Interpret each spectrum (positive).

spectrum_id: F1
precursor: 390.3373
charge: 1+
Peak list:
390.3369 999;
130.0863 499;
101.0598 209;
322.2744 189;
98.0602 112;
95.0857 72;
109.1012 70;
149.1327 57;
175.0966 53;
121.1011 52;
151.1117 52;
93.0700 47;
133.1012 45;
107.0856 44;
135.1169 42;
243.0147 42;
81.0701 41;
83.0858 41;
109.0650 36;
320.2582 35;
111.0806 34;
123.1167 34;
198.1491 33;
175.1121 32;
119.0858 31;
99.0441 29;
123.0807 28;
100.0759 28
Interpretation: Neutral losses: C5H8 to 322.2744. Likely formula C25H43NO2 ([M+H]+, ion C25H44NO2+). (p = 0.83). tR 10.0 min.

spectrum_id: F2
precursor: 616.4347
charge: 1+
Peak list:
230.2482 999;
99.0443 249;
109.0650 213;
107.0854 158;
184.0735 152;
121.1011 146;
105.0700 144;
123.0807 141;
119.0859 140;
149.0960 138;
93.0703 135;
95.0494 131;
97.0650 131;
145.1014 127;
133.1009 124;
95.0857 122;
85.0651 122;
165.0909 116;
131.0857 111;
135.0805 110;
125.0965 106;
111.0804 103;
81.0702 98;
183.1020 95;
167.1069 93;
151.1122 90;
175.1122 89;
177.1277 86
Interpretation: Low-mass fragments fit 149.0960 C10H13O+, 119.0859 C9H11+, 109.0650 C7H9O+, 107.0854 C8H11+, 105.0700 C8H9+, 99.0443 C5H7O2+, 95.0494 C6H7O+, 93.0703 C7H9+. Ranked ion formulas (unconfirmed): C33H63NO7P+, score 0.58. If right, neutral C33H62NO7P, [M+H]+. tR 9.6 min.

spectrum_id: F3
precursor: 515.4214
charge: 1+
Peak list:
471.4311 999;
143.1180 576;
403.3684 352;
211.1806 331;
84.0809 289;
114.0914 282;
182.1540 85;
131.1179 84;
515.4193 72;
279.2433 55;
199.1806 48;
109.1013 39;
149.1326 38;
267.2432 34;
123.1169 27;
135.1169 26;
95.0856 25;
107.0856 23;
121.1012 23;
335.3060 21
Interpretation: Neutral losses: CO2 to 471.4311. Likely formula C32H54N2O3 ([M+H]+, ion C32H55N2O3+). Likely class: Prenol lipids. (p = 0.86). tR 10.0 min.

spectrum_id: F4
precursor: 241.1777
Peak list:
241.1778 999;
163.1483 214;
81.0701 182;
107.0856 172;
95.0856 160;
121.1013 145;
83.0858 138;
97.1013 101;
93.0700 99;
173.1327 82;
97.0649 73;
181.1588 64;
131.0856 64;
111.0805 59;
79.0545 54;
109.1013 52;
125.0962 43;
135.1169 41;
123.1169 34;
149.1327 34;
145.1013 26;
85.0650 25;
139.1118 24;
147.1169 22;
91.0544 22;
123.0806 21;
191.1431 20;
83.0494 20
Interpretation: Likely formula C12H26O3 ([M+Na]+, ion C12H26NaO3+). Another ion of the same compound would help confirm this. (p = 0.87). tR 9.9 min.

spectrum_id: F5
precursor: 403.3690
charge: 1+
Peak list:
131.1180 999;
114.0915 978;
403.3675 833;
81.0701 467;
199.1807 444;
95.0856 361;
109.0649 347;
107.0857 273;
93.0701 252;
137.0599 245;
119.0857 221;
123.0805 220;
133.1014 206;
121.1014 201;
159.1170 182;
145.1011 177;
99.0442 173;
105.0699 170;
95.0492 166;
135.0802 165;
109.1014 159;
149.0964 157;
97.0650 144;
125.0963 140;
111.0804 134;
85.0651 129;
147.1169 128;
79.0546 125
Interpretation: Tentative composition C26H47N2O+. (p = 0.87). tR 9.9 min.
Structure candidates for C26H46N2O [M+H]+, most likely first: Cyclovirobuxine D, CNC(C)C1C(O)CC2(C)C3CCC4C(C)(C)C(NC)CCC45CC35CCC12C (0.32); other (0.68)

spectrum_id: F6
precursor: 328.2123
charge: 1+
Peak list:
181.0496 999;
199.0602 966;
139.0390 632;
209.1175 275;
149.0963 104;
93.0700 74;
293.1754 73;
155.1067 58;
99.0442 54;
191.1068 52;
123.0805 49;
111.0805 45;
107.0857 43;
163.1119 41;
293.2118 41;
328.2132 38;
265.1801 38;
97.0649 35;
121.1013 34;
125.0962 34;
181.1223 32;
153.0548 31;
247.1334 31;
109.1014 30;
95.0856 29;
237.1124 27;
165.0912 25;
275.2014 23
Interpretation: Likely formula C17H26O5 ([M+NH4]+, ion C17H30NO5+). (p = 0.85). tR 9.2 min.

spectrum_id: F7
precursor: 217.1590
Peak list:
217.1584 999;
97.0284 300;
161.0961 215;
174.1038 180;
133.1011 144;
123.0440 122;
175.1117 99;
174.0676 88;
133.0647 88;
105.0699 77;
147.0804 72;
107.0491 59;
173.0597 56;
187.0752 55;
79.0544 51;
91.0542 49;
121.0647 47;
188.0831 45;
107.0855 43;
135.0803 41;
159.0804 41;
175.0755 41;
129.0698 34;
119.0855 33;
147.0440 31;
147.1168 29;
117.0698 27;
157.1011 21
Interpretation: Neutral losses: C3H6 to 175.1117, C4H8 to 161.0961. Ion formula C15H21O+; adduct and structure open. (p = 0.98). tR 9.6 min.

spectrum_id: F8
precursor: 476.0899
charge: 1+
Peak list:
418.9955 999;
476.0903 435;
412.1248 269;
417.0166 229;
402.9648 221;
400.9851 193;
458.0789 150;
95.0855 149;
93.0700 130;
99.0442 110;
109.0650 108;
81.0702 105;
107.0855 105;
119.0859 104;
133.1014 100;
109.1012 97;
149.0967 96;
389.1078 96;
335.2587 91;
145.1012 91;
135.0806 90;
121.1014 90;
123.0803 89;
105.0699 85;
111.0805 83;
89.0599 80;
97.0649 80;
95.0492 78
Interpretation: Neutral losses: H2O to 458.0789, C3H9N to 417.0166. Low-mass fragments fit 119.0859 C9H11+, 109.1012 C8H13+, 109.0650 C7H9O+, 107.0855 C8H11+, 99.0442 C5H7O2+, 95.0855 C7H11+, 93.0700 C7H9+, 81.0702 C6H9+. tR 9.7 min.

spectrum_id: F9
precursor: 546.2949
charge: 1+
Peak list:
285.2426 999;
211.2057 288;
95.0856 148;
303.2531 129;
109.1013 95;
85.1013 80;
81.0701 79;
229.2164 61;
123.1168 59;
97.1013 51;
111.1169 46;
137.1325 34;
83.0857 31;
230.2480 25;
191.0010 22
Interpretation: Tentatively the lipid SQMG 14:0 (C23H44O11S, [M+NH4]+). (p = 0.67). tR 9.6 min.

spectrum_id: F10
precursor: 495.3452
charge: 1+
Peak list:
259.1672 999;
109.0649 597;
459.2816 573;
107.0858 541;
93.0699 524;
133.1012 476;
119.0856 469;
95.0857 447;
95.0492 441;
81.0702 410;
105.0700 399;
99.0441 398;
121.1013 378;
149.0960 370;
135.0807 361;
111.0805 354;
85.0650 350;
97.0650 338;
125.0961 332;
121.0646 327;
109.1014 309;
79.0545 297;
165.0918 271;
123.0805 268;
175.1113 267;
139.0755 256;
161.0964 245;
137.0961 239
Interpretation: Low-mass fragments fit 119.0856 C9H11+, 109.0649 C7H9O+, 107.0858 C8H11+, 105.0700 C8H9+, 95.0857 C7H11+, 95.0492 C6H7O+, 93.0699 C7H9+, 81.0702 C6H9+. tR 9.5 min.

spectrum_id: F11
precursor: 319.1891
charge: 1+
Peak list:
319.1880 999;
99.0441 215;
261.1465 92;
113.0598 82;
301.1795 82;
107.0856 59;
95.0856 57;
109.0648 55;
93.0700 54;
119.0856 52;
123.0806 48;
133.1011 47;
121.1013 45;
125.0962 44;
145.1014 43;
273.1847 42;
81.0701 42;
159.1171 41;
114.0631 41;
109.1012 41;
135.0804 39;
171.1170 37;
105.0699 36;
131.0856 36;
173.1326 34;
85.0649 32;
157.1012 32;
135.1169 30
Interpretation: Low-mass fragments fit 125.0962 C8H13O+, 119.0856 C9H11+, 113.0598 C6H9O2+, 109.0648 C7H9O+, 107.0856 C8H11+, 99.0441 C5H7O2+, 95.0856 C7H11+, 93.0700 C7H9+. tR 9.2 min.

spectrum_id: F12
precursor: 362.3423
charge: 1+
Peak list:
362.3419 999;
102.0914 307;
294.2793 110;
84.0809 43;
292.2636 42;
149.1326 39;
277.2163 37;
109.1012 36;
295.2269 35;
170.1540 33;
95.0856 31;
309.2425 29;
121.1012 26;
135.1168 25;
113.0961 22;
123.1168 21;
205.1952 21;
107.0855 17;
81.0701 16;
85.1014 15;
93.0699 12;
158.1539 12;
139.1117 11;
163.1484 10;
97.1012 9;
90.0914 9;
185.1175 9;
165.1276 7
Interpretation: Neutral losses: C5H8 to 294.2793. Likely formula C24H43NO ([M+H]+, ion C24H44NO+). (p = 0.71). tR 9.7 min.

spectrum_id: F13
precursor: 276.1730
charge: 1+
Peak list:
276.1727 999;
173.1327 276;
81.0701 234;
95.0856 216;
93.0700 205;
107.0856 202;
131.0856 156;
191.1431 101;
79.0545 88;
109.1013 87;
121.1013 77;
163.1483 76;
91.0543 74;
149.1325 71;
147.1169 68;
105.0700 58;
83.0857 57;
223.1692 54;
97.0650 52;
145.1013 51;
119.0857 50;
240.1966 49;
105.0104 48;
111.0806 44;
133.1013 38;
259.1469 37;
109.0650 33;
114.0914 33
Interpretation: Neutral losses: NH3 to 259.1469, HCl to 240.1966. Low-mass fragments fit 173.1327 C13H17+, 131.0856 C10H11+, 109.1013 C8H13+, 107.0856 C8H11+, 95.0856 C7H11+, 93.0700 C7H9+, 81.0701 C6H9+, 79.0545 C6H7+. tR 9.6 min.

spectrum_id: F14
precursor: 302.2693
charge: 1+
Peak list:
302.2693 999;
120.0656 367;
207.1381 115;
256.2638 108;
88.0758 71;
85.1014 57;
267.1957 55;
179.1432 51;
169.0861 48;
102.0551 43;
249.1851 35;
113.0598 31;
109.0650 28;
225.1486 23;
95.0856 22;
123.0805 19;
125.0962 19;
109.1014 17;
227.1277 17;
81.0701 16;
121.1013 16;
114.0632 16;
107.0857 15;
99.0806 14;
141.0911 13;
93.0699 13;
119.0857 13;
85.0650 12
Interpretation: Neutral losses: CH2O2 to 256.2638. [M+H]+ of C17H35NO3; probably CCCCCCCCCCCCCNC(C(=O)O)C(C)O or a near isomer. (p = 0.82). tR 9.2 min.
Structure candidates for C17H35NO3 [M+H]+, most likely first: CCCCCCCCCCCCCNC(C(=O)O)C(C)O (0.39); 3-hydroxy-2-(tetradecylamino)propanoic acid, CCCCCCCCCCCCCCNC(CO)C(=O)O (0.03); other (0.58)

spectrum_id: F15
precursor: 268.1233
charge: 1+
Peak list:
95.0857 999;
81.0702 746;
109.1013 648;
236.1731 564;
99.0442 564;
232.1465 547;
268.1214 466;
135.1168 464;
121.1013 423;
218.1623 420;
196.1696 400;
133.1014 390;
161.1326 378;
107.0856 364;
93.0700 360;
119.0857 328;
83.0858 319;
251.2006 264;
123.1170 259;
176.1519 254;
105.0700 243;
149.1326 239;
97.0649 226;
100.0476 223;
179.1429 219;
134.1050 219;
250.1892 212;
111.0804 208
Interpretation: Neutral losses: HCl to 232.1465. Low-mass fragments fit 119.0857 C9H11+, 83.0858 C6H11+, 81.0702 C6H9+. tR 9.8 min.

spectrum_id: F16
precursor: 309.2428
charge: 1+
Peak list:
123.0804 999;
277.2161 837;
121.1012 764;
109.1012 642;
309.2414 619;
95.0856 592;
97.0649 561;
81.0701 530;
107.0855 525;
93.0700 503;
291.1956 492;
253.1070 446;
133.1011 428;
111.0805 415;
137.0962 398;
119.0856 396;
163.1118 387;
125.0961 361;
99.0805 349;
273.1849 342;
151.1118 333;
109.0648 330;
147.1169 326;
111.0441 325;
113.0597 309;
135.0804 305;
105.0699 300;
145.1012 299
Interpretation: Neutral losses: CH4O to 277.2161. Ion formula C19H33O3+; adduct and structure open. A better scan would help confirm this. (p = 0.97). tR 9.6 min.

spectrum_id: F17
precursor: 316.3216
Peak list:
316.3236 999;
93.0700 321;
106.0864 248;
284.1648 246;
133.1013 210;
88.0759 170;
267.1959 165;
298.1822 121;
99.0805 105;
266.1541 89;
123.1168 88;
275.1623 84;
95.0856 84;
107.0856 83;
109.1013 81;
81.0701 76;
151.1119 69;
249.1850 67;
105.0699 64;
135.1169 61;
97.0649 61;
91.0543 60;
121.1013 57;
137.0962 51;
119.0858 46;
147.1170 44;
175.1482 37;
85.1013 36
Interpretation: Low-mass fragments fit 109.1013 C8H13+, 107.0856 C8H11+, 106.0864 C4H12NO2+, 99.0805 C6H11O+, 95.0856 C7H11+, 93.0700 C7H9+, 88.0759 C4H10NO+, 81.0701 C6H9+. tR 10.1 min.

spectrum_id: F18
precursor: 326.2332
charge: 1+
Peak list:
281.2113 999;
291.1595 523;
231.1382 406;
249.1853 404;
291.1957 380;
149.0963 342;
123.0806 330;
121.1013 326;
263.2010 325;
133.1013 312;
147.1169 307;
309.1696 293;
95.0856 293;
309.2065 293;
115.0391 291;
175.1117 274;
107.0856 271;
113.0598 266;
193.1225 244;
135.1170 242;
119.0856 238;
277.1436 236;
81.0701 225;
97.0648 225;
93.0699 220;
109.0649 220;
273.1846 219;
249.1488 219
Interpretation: Neutral losses: NH3 to 309.2065, H2O + NH3 to 291.1957, CH3NO to 281.2113. Likely formula C18H28O4 ([M+NH4]+, ion C18H32NO4+). (p = 0.78). tR 9.5 min.

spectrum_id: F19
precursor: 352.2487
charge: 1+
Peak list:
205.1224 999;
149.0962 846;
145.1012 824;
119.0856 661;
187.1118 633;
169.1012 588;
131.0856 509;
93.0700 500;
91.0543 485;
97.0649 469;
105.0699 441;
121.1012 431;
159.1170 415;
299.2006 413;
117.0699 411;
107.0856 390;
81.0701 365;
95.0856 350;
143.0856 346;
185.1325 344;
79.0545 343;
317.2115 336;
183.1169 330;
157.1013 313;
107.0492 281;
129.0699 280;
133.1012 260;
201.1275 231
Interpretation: Neutral losses: H2O + NH3 to 317.2115. Tentatively the lipid FA 20:5;O2 (C20H30O4, [M+NH4]+). (p = 0.53). tR 9.4 min.

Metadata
Source given for the study: environmental samples
MS platform: Q Exactive
Preparation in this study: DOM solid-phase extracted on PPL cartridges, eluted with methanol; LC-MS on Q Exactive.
Extract: PPL solid-phase extraction, methanol
Setting: water depth 2 m
Material: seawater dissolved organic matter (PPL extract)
Project: DOM - Patagonia Fjord
MassIVE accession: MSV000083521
